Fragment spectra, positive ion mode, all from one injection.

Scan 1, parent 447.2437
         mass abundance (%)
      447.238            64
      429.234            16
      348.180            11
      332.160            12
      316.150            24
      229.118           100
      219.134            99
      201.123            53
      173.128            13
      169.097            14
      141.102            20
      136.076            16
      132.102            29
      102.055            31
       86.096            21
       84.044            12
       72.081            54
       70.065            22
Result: Losses from the precursor: H2O to 429.234. Small ions: 173.128 C8H17N2O2+, 169.097 C8H13N2O2+, 136.076 C8H10NO+, 132.102 C6H14NO2+, 102.055 C4H8NO2+, 86.096 C5H12N+, 72.081 C4H10N+, 70.065 C4H8N+. Candidate ion formulas, none certain: C19H35N4O8+ 0.28. It comes off at 1.9 min.

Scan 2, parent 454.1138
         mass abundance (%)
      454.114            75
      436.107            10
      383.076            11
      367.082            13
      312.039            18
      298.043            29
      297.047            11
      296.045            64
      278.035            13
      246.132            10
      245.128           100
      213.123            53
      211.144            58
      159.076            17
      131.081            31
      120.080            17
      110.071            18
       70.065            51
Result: Small ions: 159.076 C6H11N2O3+, 131.081 C5H11N2O2+, 120.080 C8H10N+, 70.065 C4H8N+. It comes off at 3.7 min.

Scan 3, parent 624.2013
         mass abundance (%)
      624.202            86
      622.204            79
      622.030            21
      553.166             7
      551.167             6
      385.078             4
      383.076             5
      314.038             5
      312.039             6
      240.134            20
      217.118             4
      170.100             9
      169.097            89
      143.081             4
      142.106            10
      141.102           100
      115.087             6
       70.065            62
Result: Small ions: 169.097 C8H13N2O2+, 141.102 C7H13N2O+, 70.065 C4H8N+. It comes off at 4.1 min.

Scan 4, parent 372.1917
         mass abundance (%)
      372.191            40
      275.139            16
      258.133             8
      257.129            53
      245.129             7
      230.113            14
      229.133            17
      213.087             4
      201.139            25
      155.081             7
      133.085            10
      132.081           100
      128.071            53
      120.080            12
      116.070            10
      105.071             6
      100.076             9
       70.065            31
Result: Ion C20H26N3O4+, likely [M+H]+ of C20H25N3O4; structure open. It comes off at 4.5 min.

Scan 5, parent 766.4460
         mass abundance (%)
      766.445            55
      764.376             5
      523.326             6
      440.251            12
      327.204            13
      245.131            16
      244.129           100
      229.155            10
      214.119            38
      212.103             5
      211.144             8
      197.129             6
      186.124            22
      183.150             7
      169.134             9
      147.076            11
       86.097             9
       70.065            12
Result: Ion C35H60N9O10+, likely [M+H]+ of C35H59N9O10; structure open. It comes off at 4.9 min.

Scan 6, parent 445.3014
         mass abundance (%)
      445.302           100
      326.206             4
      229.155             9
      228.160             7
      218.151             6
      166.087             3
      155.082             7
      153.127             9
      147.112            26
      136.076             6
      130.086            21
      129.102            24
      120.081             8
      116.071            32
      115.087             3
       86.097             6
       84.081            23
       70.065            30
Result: Assigned ions: 116.071 C5H10NO2+, 70.065 C4H8N+. Ion formula probably C21H41N4O6+. It comes off at 5.9 min.

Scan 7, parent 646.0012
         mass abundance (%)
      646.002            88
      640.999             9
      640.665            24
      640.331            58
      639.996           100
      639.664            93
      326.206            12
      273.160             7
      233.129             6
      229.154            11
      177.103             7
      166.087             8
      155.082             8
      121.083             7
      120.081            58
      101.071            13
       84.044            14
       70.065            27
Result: Small ions: 120.081 C8H10N+, 101.071 C4H9N2O+, 84.044 C4H6NO+, 70.065 C4H8N+. It comes off at 6.8 min.

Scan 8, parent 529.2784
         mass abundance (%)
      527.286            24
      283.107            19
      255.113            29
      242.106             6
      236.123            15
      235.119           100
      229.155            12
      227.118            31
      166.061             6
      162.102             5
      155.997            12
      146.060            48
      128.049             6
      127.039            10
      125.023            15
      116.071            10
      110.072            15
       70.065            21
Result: Small ions: 162.102 C9H12N3+, 127.039 C6H7O3+, 125.023 C6H5O3+, 116.071 C5H10NO2+, 110.072 C5H8N3+, 70.065 C4H8N+. It comes off at 7.1 min.

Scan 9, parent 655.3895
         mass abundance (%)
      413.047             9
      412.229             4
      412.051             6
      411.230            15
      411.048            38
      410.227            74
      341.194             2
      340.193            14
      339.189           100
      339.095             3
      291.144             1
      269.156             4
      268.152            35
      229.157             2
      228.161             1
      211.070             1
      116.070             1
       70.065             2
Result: The ion is C30H56N4NaO10+. A better scan would help confirm this. It comes off at 7.1 min.

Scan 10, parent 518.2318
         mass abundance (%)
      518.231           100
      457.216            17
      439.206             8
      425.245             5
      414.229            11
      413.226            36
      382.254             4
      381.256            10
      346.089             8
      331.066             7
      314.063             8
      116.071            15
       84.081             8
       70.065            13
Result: Small ions: 116.071 C5H10NO2+, 84.081 C5H10N+, 70.065 C4H8N+. It comes off at 7.4 min.

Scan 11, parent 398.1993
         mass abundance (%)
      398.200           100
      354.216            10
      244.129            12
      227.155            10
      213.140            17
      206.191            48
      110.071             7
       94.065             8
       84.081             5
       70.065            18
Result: Small ions: 110.071 C5H8N3+, 94.065 C6H8N+, 70.065 C4H8N+. It comes off at 7.8 min.

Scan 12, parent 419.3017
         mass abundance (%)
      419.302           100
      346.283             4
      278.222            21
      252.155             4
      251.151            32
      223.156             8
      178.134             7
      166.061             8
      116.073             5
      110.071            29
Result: Small ions: 110.071 C5H8N3+. Candidate ion formulas, none certain: C23H39N4O3+ 0.34. It comes off at 7.9 min.

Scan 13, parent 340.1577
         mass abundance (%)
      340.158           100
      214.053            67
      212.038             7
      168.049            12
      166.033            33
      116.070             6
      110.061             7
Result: Small ions: 116.070 C5H10NO2+. Candidate ion formulas, none certain: C17H26NO4S+ 0.25. It comes off at 8.1 min.

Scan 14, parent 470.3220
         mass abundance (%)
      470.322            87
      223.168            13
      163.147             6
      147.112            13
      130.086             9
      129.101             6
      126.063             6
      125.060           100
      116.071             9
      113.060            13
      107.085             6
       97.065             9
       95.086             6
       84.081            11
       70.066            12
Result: Small ions: 130.086 C6H12NO2+, 125.060 C7H9O2+, 116.071 C5H10NO2+, 113.060 C6H9O2+, 107.085 C8H11+, 97.065 C6H9O+, 84.081 C5H10N+, 70.066 C4H8N+. It comes off at 8.2 min.

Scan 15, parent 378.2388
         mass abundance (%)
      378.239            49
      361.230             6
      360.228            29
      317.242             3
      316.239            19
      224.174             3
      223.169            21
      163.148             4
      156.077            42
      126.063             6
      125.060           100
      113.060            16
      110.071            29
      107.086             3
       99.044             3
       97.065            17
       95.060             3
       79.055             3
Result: Losses from the precursor: H2O to 360.228. Ion C20H32N3O4+, likely [M+H]+ of C20H31N3O4; structure open. Class: Carboxylic acids and derivatives. It comes off at 8.3 min.

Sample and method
Species: Burkholderia
MS platform: impact
Preparation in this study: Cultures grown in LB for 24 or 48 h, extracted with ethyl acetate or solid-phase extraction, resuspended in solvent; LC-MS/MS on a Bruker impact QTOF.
Medium: LB
Extract: solid-phase extraction
Strain: Burkholderia multivorans CF-1
Time: 24 h
Study: Burkholderia trimethoprim LB
Keywords: Burkholderia, Trimethoprim
Accession: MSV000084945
